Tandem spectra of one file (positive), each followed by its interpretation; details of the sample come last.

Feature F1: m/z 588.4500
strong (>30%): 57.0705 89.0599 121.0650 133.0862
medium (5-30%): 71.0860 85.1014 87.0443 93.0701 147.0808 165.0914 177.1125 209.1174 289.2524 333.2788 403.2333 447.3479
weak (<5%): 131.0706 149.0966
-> [M+NH4]+ of C32H58O8; a weak lead is CCCCCCCCCCCCc1ccc(OCCOCCOCCOCCOCCOCCOCCO)cc1 or something close to it. It comes off at 4.9 min.
Peak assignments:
- 403.2333 C20H35O8+
- 289.2524 C20H33O+
- 209.1174 C12H17O3+
- 165.0914 C10H13O2+
- 149.0966 C10H13O+
- 147.0808 C10H11O+
- 131.0706 C6H11O3+
- 121.0650 C8H9O+
- 93.0701 C7H9+
- 87.0443 C4H7O2+
- 85.1014 C6H13+
- 71.0860 C5H11+
- 57.0705 C4H9+
Chance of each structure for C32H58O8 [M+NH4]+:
- CCCCCCCCCCCCc1ccc(OCCOCCOCCOCCOCCOCCOCCO)cc1, p=0.09
- CCCCCCCCCCC(C)c1ccc(OCCOCCOCCOCCOCCOCCOCCO)cc1 (in silico), p=0.03
- other, p=0.88

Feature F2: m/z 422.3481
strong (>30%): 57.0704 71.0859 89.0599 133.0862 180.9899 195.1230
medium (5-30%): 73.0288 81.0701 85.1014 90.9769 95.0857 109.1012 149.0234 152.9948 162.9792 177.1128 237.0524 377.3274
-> Likely formula C22H44O6 ([M+NH4]+, ion C22H48NO6+). A better scan would help confirm this. It comes off at 5.0 min.
Peak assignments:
- 377.3274 C21H45O5+ (CH3NO lost)
- 195.1230 C8H19O5+
- 109.1012 C8H13+
- 95.0857 C7H11+
- 85.1014 C6H13+
- 81.0701 C6H9+
- 73.0288 C3H5O2+
- 71.0859 C5H11+
- 57.0704 C4H9+

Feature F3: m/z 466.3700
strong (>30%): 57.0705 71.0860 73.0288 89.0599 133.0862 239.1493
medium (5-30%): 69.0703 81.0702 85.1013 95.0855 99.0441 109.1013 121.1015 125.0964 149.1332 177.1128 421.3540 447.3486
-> Small ions: 149.1332 C11H17+, 125.0964 C8H13O+, 121.1015 C9H13+, 109.1013 C8H13+, 95.0855 C7H11+, 89.0599 C4H9O2+, 85.1013 C6H13+, 81.0702 C6H9+, 73.0288 C3H5O2+, 71.0860 C5H11+, 69.0703 C5H9+, 57.0705 C4H9+. Often a marker: 89.0599 (polyethylene glycol unit); isomers are possible. It comes off at 5.0 min.

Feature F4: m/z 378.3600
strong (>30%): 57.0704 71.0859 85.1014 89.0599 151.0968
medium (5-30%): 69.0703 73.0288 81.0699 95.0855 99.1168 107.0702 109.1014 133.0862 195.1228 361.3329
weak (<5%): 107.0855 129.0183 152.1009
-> [M+NH4]+ of C21H44O4; a weak lead is 2-[2-(2-pentadecoxyethoxy)ethoxy]ethanol, CCCCCCCCCCCCCCCOCCOCCOCCO or something close to it. Likely class: Organooxygen compounds. It comes off at 5.0 min.
Peak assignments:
- 361.3329 C21H45O4+ (NH3 lost)
- 151.0968 C6H15O4+
- 109.1014 C8H13+
- 107.0855 C8H11+
- 107.0702 C4H11O3+
- 99.1168 C7H15+
- 95.0855 C7H11+
- 85.1014 C6H13+
- 81.0699 C6H9+
- 73.0288 C3H5O2+
- 71.0859 C5H11+
- 69.0703 C5H9+
- 57.0704 C4H9+
Chance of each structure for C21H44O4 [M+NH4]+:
- 2-[2-(2-pentadecoxyethoxy)ethoxy]ethanol, CCCCCCCCCCCCCCCOCCOCCOCCO, p=0.68
- other, p=0.32

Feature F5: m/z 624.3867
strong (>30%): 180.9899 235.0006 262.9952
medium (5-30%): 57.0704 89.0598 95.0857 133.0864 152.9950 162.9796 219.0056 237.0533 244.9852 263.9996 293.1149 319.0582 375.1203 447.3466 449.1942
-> Tentative composition C30H59NO10P+. It comes off at 5.1 min.
Peak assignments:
- 447.3466 C28H47O4+
- 319.0582 C12H16O8P+
- 293.1149 C12H22O6P+
- 262.9952 C8H8O8P+
- 244.9852 C8H6O7P+
- 237.0533 C8H14O6P+
- 235.0006 C7H8O7P+
- 219.0056 C7H8O6P+
- 180.9899 C4H6O6P+
- 162.9796 C4H4O5P+
- 152.9950 C3H6O5P+
- 133.0864 C6H13O3+
- 95.0857 C7H11+
- 89.0598 C4H9O2+
- 57.0704 C4H9+

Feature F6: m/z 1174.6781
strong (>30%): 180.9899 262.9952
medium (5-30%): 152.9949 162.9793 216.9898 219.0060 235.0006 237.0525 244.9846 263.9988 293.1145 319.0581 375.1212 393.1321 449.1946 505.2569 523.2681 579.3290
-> Likely formula C28H51O10P ([2M+NH4]+, ion C56H106NO20P2+). This ion alone may not settle the call. It comes off at 5.1 min.
Peak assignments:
- 319.0581 C12H16O8P+
- 293.1145 C12H22O6P+
- 262.9952 C8H8O8P+
- 244.9846 C8H6O7P+
- 237.0525 C8H14O6P+
- 235.0006 C7H8O7P+
- 219.0060 C7H8O6P+
- 216.9898 C7H6O6P+
- 180.9899 C4H6O6P+
- 162.9793 C4H4O5P+
- 152.9949 C3H6O5P+

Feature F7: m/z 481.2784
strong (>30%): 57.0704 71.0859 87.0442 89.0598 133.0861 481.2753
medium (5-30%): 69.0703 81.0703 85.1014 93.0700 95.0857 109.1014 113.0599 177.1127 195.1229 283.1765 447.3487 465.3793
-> Likely formula C24H42O8 ([M+Na]+, ion C24H42NaO8+). Likely class: Carboxylic acids and derivatives. This ion alone may not settle the call. It comes off at 5.1 min.
Peak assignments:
- 481.2753 C24H42NaO8+ (precursor)
- 283.1765 C12H27O7+
- 195.1229 C8H19O5+
- 177.1127 C8H17O4+
- 133.0861 C6H13O3+
- 113.0599 C6H9O2+
- 109.1014 C8H13+
- 95.0857 C7H11+
- 93.0700 C7H9+
- 89.0598 C4H9O2+
- 87.0442 C4H7O2+
- 85.1014 C6H13+
- 81.0703 C6H9+
- 71.0859 C5H11+
- 69.0703 C5H9+
- 57.0704 C4H9+

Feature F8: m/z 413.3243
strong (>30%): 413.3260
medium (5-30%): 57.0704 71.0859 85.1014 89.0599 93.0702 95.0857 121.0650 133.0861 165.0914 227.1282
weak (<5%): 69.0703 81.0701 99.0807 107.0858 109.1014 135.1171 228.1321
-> Tentative composition C24H45O5+. A better scan would help confirm this. It comes off at 5.0 min.
Peak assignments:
- 413.3260 C24H45O5+ (precursor)
- 227.1282 C12H19O4+
- 165.0914 C10H13O2+
- 135.1171 C10H15+
- 121.0650 C8H9O+
- 109.1014 C8H13+
- 107.0858 C8H11+
- 99.0807 C6H11O+
- 95.0857 C7H11+
- 93.0702 C7H9+
- 85.1014 C6H13+
- 81.0701 C6H9+
- 71.0859 C5H11+
- 69.0703 C5H9+
- 57.0704 C4H9+

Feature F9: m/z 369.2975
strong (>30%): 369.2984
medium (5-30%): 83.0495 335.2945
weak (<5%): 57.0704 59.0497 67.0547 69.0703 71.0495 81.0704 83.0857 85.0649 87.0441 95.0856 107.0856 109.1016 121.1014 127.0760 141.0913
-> Likely formula C20H42O4 ([M+Na]+, ion C20H42NaO4+). This ion alone may not settle the call. It comes off at 5.0 min.
Peak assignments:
- 369.2984 C20H42NaO4+ (precursor)
- 141.0913 C8H13O2+
- 127.0760 C7H11O2+
- 121.1014 C9H13+
- 109.1016 C8H13+
- 107.0856 C8H11+
- 95.0856 C7H11+
- 87.0441 C4H7O2+
- 85.0649 C5H9O+
- 83.0857 C6H11+
- 83.0495 C5H7O+
- 81.0704 C6H9+
- 71.0495 C4H7O+
- 69.0703 C5H9+
- 67.0547 C5H7+
- 59.0497 C3H7O+
- 57.0704 C4H9+

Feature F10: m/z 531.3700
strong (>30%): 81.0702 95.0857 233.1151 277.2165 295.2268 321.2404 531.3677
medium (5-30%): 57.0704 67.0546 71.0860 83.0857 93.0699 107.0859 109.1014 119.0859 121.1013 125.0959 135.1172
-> Small ions: 135.1172 C10H15+, 121.1013 C9H13+, 119.0859 C9H11+, 109.1014 C8H13+, 107.0859 C8H11+, 95.0857 C7H11+, 93.0699 C7H9+, 83.0857 C6H11+, 81.0702 C6H9+, 71.0860 C5H11+, 67.0546 C5H7+, 57.0704 C4H9+. It comes off at 5.0 min.

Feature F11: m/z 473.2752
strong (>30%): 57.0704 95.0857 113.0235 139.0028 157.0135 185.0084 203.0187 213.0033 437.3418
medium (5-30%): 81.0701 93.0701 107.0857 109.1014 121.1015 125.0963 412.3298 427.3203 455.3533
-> Likely formula C24H40O9 ([M+H]+, ion C24H41O9+). It comes off at 5.0 min.
Peak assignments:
- 213.0033 C8H5O7+
- 203.0187 C7H7O7+
- 185.0084 C7H5O6+
- 157.0135 C6H5O5+
- 125.0963 C8H13O+
- 121.1015 C9H13+
- 113.0235 C5H5O3+
- 109.1014 C8H13+
- 107.0857 C8H11+
- 95.0857 C7H11+
- 93.0701 C7H9+
- 81.0701 C6H9+
- 57.0704 C4H9+

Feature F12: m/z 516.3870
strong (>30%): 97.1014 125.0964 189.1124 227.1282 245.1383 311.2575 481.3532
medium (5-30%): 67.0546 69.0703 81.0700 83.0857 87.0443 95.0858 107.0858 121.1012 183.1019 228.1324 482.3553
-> Tentative composition C28H54NO7+. It comes off at 5.0 min.
Peak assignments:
- 481.3532 C28H49O6+ (H2O + NH3 lost)
- 311.2575 C19H35O3+
- 245.1383 C12H21O5+
- 227.1282 C12H19O4+
- 189.1124 C9H17O4+
- 183.1019 C10H15O3+
- 125.0964 C8H13O+
- 121.1012 C9H13+
- 107.0858 C8H11+
- 97.1014 C7H13+
- 95.0858 C7H11+
- 87.0443 C4H7O2+
- 83.0857 C6H11+
- 81.0700 C6H9+
- 69.0703 C5H9+
- 67.0546 C5H7+

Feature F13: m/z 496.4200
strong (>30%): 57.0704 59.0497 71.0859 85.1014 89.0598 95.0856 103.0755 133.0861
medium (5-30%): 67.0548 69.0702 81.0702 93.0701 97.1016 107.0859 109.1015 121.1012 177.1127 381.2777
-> [M+NH4]+ of C26H54O7; a weak lead is 3,6,9,12,15,18-Hexaoxadotriacontan-1-ol, CCCCCCCCCCCCCCOCCOCCOCCOCCOCCOCCO or something close to it. Likely class: Organooxygen compounds. It comes off at 5.1 min.
Peak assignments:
- 121.1012 C9H13+
- 109.1015 C8H13+
- 107.0859 C8H11+
- 103.0755 C5H11O2+
- 97.1016 C7H13+
- 95.0856 C7H11+
- 93.0701 C7H9+
- 85.1014 C6H13+
- 81.0702 C6H9+
- 71.0859 C5H11+
- 69.0702 C5H9+
- 67.0548 C5H7+
- 59.0497 C3H7O+
- 57.0704 C4H9+
Chance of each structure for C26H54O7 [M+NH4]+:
- 3,6,9,12,15,18-Hexaoxadotriacontan-1-ol, CCCCCCCCCCCCCCOCCOCCOCCOCCOCCOCCO, p=0.62
- other, p=0.38

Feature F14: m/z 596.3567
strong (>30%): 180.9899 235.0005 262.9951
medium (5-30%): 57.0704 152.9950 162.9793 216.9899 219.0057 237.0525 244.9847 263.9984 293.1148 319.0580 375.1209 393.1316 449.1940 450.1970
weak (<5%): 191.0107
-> Tentative composition C28H55NO10P+. It comes off at 5.1 min.
Peak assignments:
- 319.0580 C12H16O8P+
- 293.1148 C12H22O6P+
- 262.9951 C8H8O8P+
- 244.9847 C8H6O7P+
- 237.0525 C8H14O6P+
- 235.0005 C7H8O7P+
- 219.0057 C7H8O6P+
- 216.9899 C7H6O6P+
- 191.0107 C6H8O5P+
- 180.9899 C4H6O6P+
- 162.9793 C4H4O5P+
- 152.9950 C3H6O5P+
- 57.0704 C4H9+

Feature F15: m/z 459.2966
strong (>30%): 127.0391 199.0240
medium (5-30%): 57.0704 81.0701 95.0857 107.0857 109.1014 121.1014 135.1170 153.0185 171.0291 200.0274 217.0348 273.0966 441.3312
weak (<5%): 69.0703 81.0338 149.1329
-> Likely formula C24H42O8 ([M+H]+, ion C24H43O8+). Likely class: Carboxylic acids and derivatives. A better scan would help confirm this. It comes off at 5.1 min.
Peak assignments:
- 273.0966 C12H17O7+
- 217.0348 C8H9O7+
- 199.0240 C8H7O6+
- 171.0291 C7H7O5+
- 153.0185 C7H5O4+
- 149.1329 C11H17+
- 135.1170 C10H15+
- 127.0391 C6H7O3+
- 121.1014 C9H13+
- 109.1014 C8H13+
- 107.0857 C8H11+
- 95.0857 C7H11+
- 81.0701 C6H9+
- 81.0338 C5H5O+
- 69.0703 C5H9+
- 57.0704 C4H9+
Chance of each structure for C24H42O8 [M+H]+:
- tetrabutyl butane-1,2,3,4-tetracarboxylate, CCCCOC(=O)CC(C(=O)OCCCC)C(CC(=O)OCCCC)C(=O)OCCCC, p=0.30
- tetrakis(2-methylpropyl) butane-1,2,3,4-tetracarboxylate, CC(C)COC(=O)CC(C(=O)OCC(C)C)C(CC(=O)OCC(C)C)C(=O)OCC(C)C, p=0.10
- tetrabutan-2-yl butane-1,2,3,4-tetracarboxylate, CCC(C)OC(=O)CC(C(=O)OC(C)CC)C(CC(=O)OC(C)CC)C(=O)OC(C)CC, p=0.04
- tetratert-butyl butane-1,2,3,4-tetracarboxylate, CC(C)(C)OC(=O)CC(C(=O)OC(C)(C)C)C(CC(=O)OC(C)(C)C)C(=O)OC(C)(C)C, p=0.03
- other, p=0.53

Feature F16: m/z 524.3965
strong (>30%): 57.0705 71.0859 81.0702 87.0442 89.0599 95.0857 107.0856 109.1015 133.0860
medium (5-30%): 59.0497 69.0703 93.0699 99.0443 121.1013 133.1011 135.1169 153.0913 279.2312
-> Likely formula C30H50O6 ([M+NH4]+, ion C30H54NO6+). This ion alone may not settle the call. It comes off at 5.0 min.
Peak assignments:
- 279.2312 C18H31O2+
- 153.0913 C9H13O2+
- 135.1169 C10H15+
- 133.1011 C10H13+
- 121.1013 C9H13+
- 109.1015 C8H13+
- 107.0856 C8H11+
- 99.0443 C5H7O2+
- 95.0857 C7H11+
- 93.0699 C7H9+
- 87.0442 C4H7O2+
- 81.0702 C6H9+
- 71.0859 C5H11+
- 69.0703 C5H9+
- 59.0497 C3H7O+
- 57.0705 C4H9+

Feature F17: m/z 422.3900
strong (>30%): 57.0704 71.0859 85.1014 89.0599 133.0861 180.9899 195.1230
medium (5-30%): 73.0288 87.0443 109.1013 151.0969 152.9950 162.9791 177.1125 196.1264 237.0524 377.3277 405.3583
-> Small ions: 109.1013 C8H13+, 89.0599 C4H9O2+, 87.0443 C4H7O2+, 85.1014 C6H13+, 73.0288 C3H5O2+, 71.0859 C5H11+, 57.0704 C4H9+. Often a marker: 89.0599 (polyethylene glycol unit); isomers are possible. It comes off at 5.0 min.

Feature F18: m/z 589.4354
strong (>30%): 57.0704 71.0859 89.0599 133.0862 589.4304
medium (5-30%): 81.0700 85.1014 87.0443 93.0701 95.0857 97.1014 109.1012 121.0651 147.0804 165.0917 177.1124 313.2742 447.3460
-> Small ions: 121.0651 C8H9O+, 109.1012 C8H13+, 97.1014 C7H13+, 95.0857 C7H11+, 93.0701 C7H9+, 89.0599 C4H9O2+, 87.0443 C4H7O2+, 85.1014 C6H13+, 81.0700 C6H9+, 71.0859 C5H11+, 57.0704 C4H9+. Often a marker: 89.0599 (polyethylene glycol unit); isomers are possible. It comes off at 5.0 min.

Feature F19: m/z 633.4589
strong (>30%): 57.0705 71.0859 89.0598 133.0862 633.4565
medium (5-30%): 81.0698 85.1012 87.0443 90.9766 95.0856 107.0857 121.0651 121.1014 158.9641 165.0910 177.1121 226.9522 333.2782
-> Tentative composition C32H66NaO10+. This ion alone may not settle the call. It comes off at 5.0 min.
Peak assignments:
- 633.4565 C32H66NaO10+ (precursor)
- 177.1121 C8H17O4+
- 165.0910 C10H13O2+
- 133.0862 C6H13O3+
- 121.1014 C9H13+
- 121.0651 C8H9O+
- 107.0857 C8H11+
- 95.0856 C7H11+
- 89.0598 C4H9O2+
- 87.0443 C4H7O2+
- 85.1012 C6H13+
- 81.0698 C6H9+
- 71.0859 C5H11+
- 57.0705 C4H9+

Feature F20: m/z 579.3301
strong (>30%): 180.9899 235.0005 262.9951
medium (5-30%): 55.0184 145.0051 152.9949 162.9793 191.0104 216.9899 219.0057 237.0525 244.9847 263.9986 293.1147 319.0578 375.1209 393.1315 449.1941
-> Tentative composition C28H52O10P+. It comes off at 5.0 min.
Peak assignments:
- 449.1941 C20H34O9P+
- 393.1315 C16H26O9P+
- 293.1147 C12H22O6P+
- 262.9951 C8H8O8P+
- 244.9847 C8H6O7P+
- 237.0525 C8H14O6P+
- 235.0005 C7H8O7P+
- 219.0057 C7H8O6P+
- 216.9899 C7H6O6P+
- 191.0104 C6H8O5P+
- 180.9899 C4H6O6P+
- 162.9793 C4H4O5P+
- 152.9949 C3H6O5P+
- 145.0051 C5H6O3P+
- 55.0184 C3H3O+

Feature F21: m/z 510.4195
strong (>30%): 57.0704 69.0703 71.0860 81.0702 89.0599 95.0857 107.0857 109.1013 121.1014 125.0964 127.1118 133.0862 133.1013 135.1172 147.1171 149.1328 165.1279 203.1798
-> Small ions: 165.1279 C11H17O+, 149.1328 C11H17+, 147.1171 C11H15+, 135.1172 C10H15+, 133.1013 C10H13+, 121.1014 C9H13+, 109.1013 C8H13+, 107.0857 C8H11+, 95.0857 C7H11+, 89.0599 C4H9O2+, 81.0702 C6H9+, 71.0860 C5H11+, 69.0703 C5H9+, 57.0704 C4H9+. Often a marker: 89.0599 (polyethylene glycol unit); isomers are possible. It comes off at 5.1 min.

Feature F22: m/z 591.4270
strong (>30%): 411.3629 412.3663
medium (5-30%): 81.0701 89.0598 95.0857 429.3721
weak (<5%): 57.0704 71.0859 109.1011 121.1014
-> Likely formula C35H58O7 ([M+H]+, ion C35H59O7+). It comes off at 5.0 min.
Peak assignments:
- 429.3721 C29H49O2+
- 411.3629 C29H47O+
- 95.0857 C7H11+
- 81.0701 C6H9+
- 71.0859 C5H11+
- 57.0704 C4H9+
Chance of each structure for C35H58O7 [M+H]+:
- CCC(CCC(C)C1CCC2C3C(=O)C=C4CC(OC5OC(CO)C(O)C(O)C5O)CCC4(C)C3CCC12C)C(C)C, p=0.49
- other, p=0.51

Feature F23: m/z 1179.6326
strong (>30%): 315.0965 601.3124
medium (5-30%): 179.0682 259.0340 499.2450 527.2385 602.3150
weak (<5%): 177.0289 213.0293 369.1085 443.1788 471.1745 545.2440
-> Composition C56H102NaO20P2+; not identified further. This ion alone may not settle the call. Much of the strong signal is not assigned to this ion. It comes off at 5.1 min.

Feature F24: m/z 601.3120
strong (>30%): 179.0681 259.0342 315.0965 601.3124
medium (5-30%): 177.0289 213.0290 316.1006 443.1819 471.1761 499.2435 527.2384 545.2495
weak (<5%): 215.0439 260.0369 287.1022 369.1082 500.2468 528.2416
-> Likely formula C28H51O10P ([M+Na]+, ion C28H51NaO10P+). It comes off at 5.0 min.
Peak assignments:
- 601.3124 C28H51NaO10P+ (precursor)
- 545.2495 C24H43NaO10P+ (C4H8 lost)
- 527.2384 C24H41NaO9P+ (C4H10O lost)
- 471.1761 C20H33NaO9P+
- 443.1819 C19H33NaO8P+
- 369.1082 C15H23NaO7P+
- 315.0965 C12H21NaO6P+
- 287.1022 C11H21NaO5P+
- 259.0342 C8H13NaO6P+
- 215.0439 C7H13NaO4P+
- 213.0290 C7H11NaO4P+
- 179.0681 C8H12NaO3+
- 177.0289 C4H11NaO4P+

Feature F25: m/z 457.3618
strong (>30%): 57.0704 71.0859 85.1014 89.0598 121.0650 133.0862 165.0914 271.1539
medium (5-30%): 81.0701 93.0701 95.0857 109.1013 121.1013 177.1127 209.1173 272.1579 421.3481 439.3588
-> Small ions: 121.1013 C9H13+, 109.1013 C8H13+, 95.0857 C7H11+, 93.0701 C7H9+, 89.0598 C4H9O2+, 85.1014 C6H13+, 81.0701 C6H9+, 71.0859 C5H11+, 57.0704 C4H9+. Often a marker: 89.0598 (polyethylene glycol unit); isomers are possible. Formula candidates: C25H49N2O5+ (88% of fragment height). It comes off at 5.0 min.

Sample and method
Organism or sample type: Homo sapiens
Instrument: Q Exactive
This injection: method: C18 reverse phase, positive ESI, Q Exactive; time: day 6; material: arm skin swab; extract: ethanol-water (9:1)
Keywords: SEED, untargeted metabolomics, fecal
